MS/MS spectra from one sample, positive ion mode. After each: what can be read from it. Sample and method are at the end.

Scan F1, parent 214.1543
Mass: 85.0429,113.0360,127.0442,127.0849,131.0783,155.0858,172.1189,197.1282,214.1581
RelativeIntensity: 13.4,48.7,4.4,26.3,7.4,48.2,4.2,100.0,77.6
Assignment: Precursor loses NH3 to 197.1282. Observed at 18.0 min.

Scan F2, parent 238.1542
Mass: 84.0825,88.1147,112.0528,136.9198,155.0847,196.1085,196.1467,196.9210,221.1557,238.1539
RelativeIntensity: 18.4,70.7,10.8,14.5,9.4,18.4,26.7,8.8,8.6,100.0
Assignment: Ion formula probably C12H20N3O2+. This ion alone may not settle the call. Observed at 18.2 min.

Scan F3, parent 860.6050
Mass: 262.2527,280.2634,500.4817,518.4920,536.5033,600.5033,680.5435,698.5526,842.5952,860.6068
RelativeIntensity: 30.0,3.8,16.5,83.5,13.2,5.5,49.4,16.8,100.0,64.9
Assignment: Tentatively the lipid Hex2Cer 34:2;O2 (C46H85NO13, [M+H]+). Observed at 5.1 min.
Peak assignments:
- 262.2527 C18H32N+
- 500.4817 C34H62NO+
- 518.4920 C34H64NO2+
- 536.5033 C34H66NO3+
- 680.5435 C40H74NO7+
- 698.5526 C40H76NO8+
- 842.5952 C46H84NO12+
- 860.6068 C46H86NO13+ precursor

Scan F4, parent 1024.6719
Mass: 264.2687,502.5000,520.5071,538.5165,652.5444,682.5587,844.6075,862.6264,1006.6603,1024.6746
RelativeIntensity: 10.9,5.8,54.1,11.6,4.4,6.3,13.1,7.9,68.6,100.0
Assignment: The ion is C52H98NO18+. Observed at 5.7 min.

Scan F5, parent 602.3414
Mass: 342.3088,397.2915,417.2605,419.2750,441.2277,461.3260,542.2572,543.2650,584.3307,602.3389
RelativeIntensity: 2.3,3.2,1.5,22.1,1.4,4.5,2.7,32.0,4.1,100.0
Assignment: The ion is C28H54NNaO9P+. Observed at 1.5 min.
Peak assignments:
- 397.2915 C21H42NaO5+
- 419.2750 C23H40NaO5+
- 441.2277 C19H38O9P+
- 461.3260 C26H46NaO5+
- 584.3307 C28H52NNaO8P+
- 602.3389 C28H54NNaO9P+ precursor

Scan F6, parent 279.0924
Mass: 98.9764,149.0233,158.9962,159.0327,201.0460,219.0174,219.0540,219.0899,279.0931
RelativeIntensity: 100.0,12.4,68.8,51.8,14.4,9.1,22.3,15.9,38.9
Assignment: The ion is C18H16OP+. Some main peaks are unassigned, so the spectrum may be mixed. Observed at 18.3 min.

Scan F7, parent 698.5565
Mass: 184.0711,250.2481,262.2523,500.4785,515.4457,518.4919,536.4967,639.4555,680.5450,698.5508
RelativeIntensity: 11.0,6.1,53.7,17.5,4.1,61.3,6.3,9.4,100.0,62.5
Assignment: Precursor loses H2O to 680.5450, C6H12O6 to 518.4919. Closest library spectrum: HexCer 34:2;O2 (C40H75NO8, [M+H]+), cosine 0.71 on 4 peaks; too weak to name it. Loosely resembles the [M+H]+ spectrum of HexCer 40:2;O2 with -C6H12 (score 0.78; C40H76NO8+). Observed at 5.2 min.

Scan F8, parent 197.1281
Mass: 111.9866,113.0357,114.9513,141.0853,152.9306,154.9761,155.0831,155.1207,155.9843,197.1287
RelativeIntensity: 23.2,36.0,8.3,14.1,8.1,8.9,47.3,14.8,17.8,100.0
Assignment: Ion C10H17N2O2+, likely [M+H]+ of C10H16N2O2; structure open. Observed at 18.4 min.

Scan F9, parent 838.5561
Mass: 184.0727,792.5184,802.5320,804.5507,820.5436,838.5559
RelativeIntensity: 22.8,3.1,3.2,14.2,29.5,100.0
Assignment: Tentatively the lipid PC 38:6;O2 (C46H80NO10P, [M+H]+). Observed at 4.4 min.
Peak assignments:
- 792.5184 C44H75NO9P+
- 820.5436 C46H79NO9P+
- 838.5559 C46H81NO10P+ precursor

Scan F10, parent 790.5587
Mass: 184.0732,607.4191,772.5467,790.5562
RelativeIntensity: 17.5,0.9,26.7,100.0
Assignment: Ion formula probably C42H81NO10P+. Observed at 3.4 min.
Peak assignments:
- 772.5467 C42H79NO9P+
- 790.5562 C42H81NO10P+ precursor

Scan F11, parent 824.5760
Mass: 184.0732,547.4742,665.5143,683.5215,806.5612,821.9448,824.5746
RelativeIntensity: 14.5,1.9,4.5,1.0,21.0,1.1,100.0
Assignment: Ion formula probably C46H83NO9P+. Observed at 4.4 min.

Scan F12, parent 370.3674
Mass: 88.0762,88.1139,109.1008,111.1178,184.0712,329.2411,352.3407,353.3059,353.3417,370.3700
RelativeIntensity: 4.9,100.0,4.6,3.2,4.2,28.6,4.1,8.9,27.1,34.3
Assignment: The ion is C23H48NO2+. A better scan would help confirm this. Some main peaks are unassigned, so the spectrum may be mixed. Observed at 3.0 min.

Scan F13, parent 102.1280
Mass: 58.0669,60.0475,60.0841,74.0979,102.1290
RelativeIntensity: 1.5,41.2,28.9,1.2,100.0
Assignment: Ion formula probably C6H16N+. Observed at 2.9 min.

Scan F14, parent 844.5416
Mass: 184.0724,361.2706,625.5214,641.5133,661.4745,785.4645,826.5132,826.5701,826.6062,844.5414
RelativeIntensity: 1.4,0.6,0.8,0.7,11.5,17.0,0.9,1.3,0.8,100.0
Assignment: Ion formula probably C46H80NNaO9P+. A better scan would help confirm this. Observed at 4.4 min.

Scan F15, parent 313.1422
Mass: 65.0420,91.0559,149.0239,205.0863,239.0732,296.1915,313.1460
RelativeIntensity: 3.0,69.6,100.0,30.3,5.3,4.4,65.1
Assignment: Likely Benzyl butyl phthalate, CCCCOC(=O)c1ccccc1C(=O)OCc1ccccc1 or a close isomer (C19H20O4, [M+H]+). A better scan would help confirm this. Observed at 17.9 min.
Structure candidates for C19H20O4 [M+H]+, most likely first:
- Benzyl butyl phthalate, CCCCOC(=O)c1ccccc1C(=O)OCc1ccccc1 (84%)
- something else (16%)
Peak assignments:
- 149.0239 C8H5O3+
- 205.0863 C12H13O3+
- 313.1460 C19H21O4+ precursor

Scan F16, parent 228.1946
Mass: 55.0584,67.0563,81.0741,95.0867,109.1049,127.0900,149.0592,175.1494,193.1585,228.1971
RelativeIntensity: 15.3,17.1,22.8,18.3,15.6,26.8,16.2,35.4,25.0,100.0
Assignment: The ion is C13H26NO2+. Observed at 3.3 min.

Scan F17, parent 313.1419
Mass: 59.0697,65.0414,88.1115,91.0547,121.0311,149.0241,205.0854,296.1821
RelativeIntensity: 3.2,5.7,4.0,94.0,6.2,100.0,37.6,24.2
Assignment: Ranked ion formulas (unconfirmed): C19H21O4+ (score 0.80, explains 63%). If right, neutral C19H20O4, [M+H]+. Under C19H21O4+: peaks explained: 205.0854 C12H13O3+, 149.0241 C8H5O3+, 91.0547 C7H7+. Observed at 2.8 min.

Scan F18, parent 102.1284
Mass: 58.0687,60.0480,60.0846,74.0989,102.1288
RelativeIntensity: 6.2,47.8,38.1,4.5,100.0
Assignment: Ion formula probably C6H16N+. Observed at 8.9 min.

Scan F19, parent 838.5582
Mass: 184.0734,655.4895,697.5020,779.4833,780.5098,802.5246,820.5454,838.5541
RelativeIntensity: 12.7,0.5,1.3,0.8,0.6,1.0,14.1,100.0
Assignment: Ion C46H81NO10P+, likely [M+H]+ of C46H80NO10P; structure open. Observed at 3.6 min.
Peak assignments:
- 779.4833 C43H72O10P+
- 820.5454 C46H79NO9P+
- 838.5541 C46H81NO10P+ precursor

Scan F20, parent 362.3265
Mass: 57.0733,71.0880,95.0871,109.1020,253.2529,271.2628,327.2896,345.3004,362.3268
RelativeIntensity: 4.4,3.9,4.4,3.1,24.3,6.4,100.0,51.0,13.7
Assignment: Likely the lipid MG 17:0 (C20H40O4, [M+NH4]+). Observed at 3.2 min.
Peak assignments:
- 253.2529 C17H33O+
- 271.2628 C17H35O2+
- 327.2896 C20H39O3+
- 345.3004 C20H41O4+
- 362.3268 C20H44NO4+ precursor

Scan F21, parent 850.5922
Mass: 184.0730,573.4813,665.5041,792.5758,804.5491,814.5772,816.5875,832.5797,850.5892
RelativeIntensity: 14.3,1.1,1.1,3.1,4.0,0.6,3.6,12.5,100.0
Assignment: Likely the lipid PC 40:6;O (C48H84NO9P, [M+H]+). Observed at 4.9 min.
Peak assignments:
- 804.5491 C46H79NO8P+
- 814.5772 C48H81NO7P+
- 832.5797 C48H83NO8P+
- 850.5892 C48H85NO9P+ precursor

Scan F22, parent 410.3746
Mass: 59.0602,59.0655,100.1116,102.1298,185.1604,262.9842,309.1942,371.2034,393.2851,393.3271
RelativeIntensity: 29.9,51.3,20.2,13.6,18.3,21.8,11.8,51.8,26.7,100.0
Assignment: Low-mass fragments fit 100.1116 C6H14N+, 59.0602 C2H7N2+. Observed at 2.3 min.

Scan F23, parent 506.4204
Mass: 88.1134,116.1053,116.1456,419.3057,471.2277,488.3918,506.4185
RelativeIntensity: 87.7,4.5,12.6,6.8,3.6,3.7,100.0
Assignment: Low-mass fragments fit 88.1134 C5H14N+. Observed at 4.6 min.

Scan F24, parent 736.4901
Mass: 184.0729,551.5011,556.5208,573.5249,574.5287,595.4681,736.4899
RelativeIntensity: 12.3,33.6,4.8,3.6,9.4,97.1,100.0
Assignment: The ion is C41H71NO8P+. Observed at 5.6 min.

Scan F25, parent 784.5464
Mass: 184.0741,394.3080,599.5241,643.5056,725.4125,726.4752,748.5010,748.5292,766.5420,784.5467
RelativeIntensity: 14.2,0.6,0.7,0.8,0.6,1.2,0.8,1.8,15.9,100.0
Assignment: Precursor loses H2O to 766.5420, 2 H2O to 748.5292. Observed at 3.6 min.

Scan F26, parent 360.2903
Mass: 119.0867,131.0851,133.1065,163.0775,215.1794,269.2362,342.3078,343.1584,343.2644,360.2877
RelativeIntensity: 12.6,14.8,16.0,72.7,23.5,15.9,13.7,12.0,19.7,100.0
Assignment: Ion formula probably C23H38NO2+. A better scan would help confirm this. Observed at 3.7 min.

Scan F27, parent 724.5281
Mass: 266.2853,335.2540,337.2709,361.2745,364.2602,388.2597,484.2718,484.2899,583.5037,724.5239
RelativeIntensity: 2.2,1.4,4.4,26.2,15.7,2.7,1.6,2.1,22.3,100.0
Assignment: Tentatively the lipid PE O-36:5 (C41H74NO7P, [M+H]+). Observed at 6.5 min.
Peak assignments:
- 266.2853 C18H36N+
- 361.2745 C23H37O3+
- 364.2602 C18H39NO4P+
- 388.2597 C20H39NO4P+
- 724.5239 C41H75NO7P+ precursor

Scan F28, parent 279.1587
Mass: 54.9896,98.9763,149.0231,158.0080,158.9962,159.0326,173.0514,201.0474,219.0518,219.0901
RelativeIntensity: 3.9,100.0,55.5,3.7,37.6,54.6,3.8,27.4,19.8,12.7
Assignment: Reads as calcium adduct ion (CaC10H27N2O4+). Observed at 9.1 min.

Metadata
Organism: Mus musculus
Enos background: +/+
Genotype: db/m
Material: kidney
Health: control
Data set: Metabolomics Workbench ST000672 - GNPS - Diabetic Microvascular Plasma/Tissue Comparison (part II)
